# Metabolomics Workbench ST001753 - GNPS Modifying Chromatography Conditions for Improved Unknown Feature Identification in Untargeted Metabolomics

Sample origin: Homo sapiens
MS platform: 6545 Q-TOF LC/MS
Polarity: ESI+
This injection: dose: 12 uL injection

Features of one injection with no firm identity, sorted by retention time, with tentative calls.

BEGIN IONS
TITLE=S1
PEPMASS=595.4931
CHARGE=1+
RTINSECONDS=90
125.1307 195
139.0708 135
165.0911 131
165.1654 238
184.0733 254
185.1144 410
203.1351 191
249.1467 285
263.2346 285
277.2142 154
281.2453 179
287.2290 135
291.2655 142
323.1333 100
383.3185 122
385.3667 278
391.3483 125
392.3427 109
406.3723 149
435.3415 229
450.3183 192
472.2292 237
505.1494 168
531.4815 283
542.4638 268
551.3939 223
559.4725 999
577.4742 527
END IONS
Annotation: Ion formula probably C36H67O6+.

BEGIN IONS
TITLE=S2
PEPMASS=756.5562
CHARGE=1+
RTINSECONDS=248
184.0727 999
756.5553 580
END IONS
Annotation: C42H79NO8P+; most likely C42H78NO8P as [M+H]+. No structure assigned. Class: Glycerophospholipids. (p = 0.88).
Peak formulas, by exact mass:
  756.5553 = C42H79NO8P+ precursor
  184.0727 = C5H15NO4P+

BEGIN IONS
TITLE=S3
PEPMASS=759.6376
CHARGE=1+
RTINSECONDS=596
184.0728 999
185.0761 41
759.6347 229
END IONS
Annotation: C43H88N2O6P+; most likely C43H87N2O6P as [M+H]+. No structure assigned. Class: Sphingolipids. (p = 0.91).
Peak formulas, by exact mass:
  759.6347 = C43H88N2O6P+ precursor
  184.0728 = C5H15NO4P+

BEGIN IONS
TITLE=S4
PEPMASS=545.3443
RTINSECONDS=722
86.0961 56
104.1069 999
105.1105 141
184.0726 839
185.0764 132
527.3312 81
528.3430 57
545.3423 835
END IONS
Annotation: Tentatively the lipid LPC 20:4 (C28H50NO7P, [M+H]+). The selected precursor is its M+1 isotope peak. (p = 0.55)

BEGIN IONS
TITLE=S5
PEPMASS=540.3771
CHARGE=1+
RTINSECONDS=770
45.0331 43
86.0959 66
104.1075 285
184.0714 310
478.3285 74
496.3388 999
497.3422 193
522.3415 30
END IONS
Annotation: Low-mass fragments fit 104.1075 C5H14NO+, 86.0959 C5H12N+. Commonly read as 104.1075 (choline), though other structures fit. No formula scored well. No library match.

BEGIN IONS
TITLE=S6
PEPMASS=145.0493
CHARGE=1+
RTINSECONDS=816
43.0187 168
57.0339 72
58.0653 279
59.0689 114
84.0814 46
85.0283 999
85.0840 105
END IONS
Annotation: Precursor loses C2H4O2 to 85.0283. Low-mass fragments fit 85.0283 C4H5O2+, 57.0339 C3H5O+. No formula scored well. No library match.

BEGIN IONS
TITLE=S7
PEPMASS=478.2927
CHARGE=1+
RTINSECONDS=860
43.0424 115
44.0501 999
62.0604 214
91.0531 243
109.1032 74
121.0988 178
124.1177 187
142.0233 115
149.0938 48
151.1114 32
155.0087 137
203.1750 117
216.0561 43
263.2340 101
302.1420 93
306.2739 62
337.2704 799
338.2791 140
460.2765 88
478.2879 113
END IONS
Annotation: Ion formula C23H45NO7P+; adduct and structure open. This scan alone may not settle the call.

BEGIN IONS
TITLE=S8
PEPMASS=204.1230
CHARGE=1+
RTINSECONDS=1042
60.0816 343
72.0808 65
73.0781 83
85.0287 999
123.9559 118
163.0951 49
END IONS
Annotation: Tentatively Acetylcarnitine, CC(=O)OC(CC(=O)O)C[N+](C)(C)C (C9H18NO4, [M]+). (p = 0.65).
Peak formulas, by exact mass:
  85.0287 = C4H5O2+
  72.0808 = C4H10N+
  60.0816 = C3H10N+
Possible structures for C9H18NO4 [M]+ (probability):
  0.65 Acetylcarnitine, CC(=O)OC(CC(=O)O)C[N+](C)(C)C
  0.35 something else

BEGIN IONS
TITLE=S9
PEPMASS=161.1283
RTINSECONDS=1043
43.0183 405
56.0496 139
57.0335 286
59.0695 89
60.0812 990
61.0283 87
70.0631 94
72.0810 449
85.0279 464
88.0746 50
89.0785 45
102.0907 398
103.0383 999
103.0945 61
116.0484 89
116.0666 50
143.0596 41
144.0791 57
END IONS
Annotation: Ion formula C7H17N2O2+; adduct and structure open. (p = 0.99).
Peak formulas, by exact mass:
  102.0907 = C5H12NO+ loss of C2H5NO
  88.0746 = C4H10NO+ loss of C3H7NO
  85.0279 = C4H5O2+ loss of C3H12N2
  72.0810 = C4H10N+ loss of C3H7NO2
  61.0283 = C2H5O2+
  60.0812 = C3H10N+
  57.0335 = C3H5O+
  56.0496 = C3H6N+
  43.0183 = C2H3O+

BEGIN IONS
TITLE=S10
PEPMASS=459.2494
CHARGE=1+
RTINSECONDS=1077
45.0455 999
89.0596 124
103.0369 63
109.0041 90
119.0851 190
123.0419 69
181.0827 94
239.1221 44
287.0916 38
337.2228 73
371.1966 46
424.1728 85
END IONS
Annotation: Low-mass fragments fit 119.0851 C9H11+, 89.0596 C4H9O2+. No formula scored well. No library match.

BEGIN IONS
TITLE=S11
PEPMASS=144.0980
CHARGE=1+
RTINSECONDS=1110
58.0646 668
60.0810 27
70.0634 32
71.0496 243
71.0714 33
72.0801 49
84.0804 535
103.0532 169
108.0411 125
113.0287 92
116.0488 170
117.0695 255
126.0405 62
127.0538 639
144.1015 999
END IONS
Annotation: Low-mass fragments fit 72.0801 C4H10N+. No formula scored well. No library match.

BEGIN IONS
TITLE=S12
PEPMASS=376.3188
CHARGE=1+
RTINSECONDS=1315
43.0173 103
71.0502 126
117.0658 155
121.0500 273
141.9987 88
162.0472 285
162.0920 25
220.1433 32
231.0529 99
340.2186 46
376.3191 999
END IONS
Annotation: Low-mass fragments fit 117.0658 C4H9N2O2+, 43.0173 C2H3O+. No formula scored well. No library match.

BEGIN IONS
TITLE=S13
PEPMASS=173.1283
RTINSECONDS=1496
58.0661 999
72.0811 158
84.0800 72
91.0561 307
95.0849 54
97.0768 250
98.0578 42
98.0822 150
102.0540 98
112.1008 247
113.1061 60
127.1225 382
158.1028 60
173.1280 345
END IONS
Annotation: Ion formula C8H17N2O2+; adduct and structure open. This scan alone may not settle the call.

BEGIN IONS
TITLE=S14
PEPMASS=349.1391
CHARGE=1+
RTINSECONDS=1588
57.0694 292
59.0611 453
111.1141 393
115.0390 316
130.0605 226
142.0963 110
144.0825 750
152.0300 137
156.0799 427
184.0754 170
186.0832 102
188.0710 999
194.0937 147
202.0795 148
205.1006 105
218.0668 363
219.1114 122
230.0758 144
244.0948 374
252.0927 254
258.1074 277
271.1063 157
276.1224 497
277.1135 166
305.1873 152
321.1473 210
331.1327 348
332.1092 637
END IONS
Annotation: Ion formula probably C17H21N2O6+. (p = 0.81).
Peak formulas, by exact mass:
  276.1224 = C15H18NO4+ loss of C2H3NO2
  271.1063 = C15H15N2O3+ loss of C2H6O3
  244.0948 = C11H16O6+•
  219.1114 = C12H15N2O2+
  218.0668 = C8H12NO6+
  205.1006 = C16H13+
  194.0937 = C11H14O3+•
  188.0710 = C11H10NO2+
  184.0754 = C12H10NO+
  156.0799 = C11H10N+
  115.0390 = C5H7O3+
  59.0611 = C2H7N2+
  57.0694 = C4H9+

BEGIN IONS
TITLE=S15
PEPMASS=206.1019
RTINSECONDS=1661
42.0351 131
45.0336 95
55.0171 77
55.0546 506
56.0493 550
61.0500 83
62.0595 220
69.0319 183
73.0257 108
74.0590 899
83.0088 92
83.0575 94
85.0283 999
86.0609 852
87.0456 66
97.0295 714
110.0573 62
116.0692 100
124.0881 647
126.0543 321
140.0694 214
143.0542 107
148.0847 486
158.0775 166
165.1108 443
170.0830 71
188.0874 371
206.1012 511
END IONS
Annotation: Ion formula probably C8H16NO5+. (p = 0.69).
Peak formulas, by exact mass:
  206.1012 = C8H16NO5+ precursor
  126.0543 = C6H8NO2+ loss of C2H8O3
  86.0609 = C4H8NO+
  85.0283 = C4H5O2+
  74.0590 = C3H8NO+
  62.0595 = C2H8NO+
  56.0493 = C3H6N+
  55.0546 = C4H7+
  55.0171 = C3H3O+
  45.0336 = C2H5O+

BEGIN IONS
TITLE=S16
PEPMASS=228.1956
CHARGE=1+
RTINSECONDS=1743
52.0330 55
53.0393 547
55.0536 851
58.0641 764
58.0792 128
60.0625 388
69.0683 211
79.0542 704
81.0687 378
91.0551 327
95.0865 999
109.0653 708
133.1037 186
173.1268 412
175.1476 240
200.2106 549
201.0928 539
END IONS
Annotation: Ion formula C13H26NO2+; adduct and structure open. (p = 0.94).
Peak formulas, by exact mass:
  175.1476 = C13H19+ loss of 2 H2O + NH3
  109.0653 = C7H9O+
  91.0551 = C7H7+
  79.0542 = C6H7+
  58.0641 = C3H8N+
  55.0536 = C4H7+
  53.0393 = C4H5+

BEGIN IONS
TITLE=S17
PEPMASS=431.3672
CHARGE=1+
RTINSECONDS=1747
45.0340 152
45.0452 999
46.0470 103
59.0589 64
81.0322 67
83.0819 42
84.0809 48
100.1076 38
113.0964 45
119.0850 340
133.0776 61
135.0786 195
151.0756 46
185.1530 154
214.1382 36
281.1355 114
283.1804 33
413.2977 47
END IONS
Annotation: Low-mass fragments fit 119.0850 C9H11+, 45.0340 C2H5O+. No formula scored well. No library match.

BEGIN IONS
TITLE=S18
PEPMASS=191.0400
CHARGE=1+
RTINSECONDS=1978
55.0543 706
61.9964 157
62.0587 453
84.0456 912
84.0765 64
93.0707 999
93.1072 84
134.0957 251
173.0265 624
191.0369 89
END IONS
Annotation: Precursor loses C5H7NO3 to 61.9964. No formula scored well. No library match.

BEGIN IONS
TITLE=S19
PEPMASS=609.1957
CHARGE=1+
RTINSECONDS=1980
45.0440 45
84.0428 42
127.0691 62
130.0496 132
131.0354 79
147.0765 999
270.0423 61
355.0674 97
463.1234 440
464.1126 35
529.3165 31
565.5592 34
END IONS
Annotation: Low-mass fragments fit 147.0765 C5H11N2O3+, 130.0496 C5H8NO3+. No formula scored well. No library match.
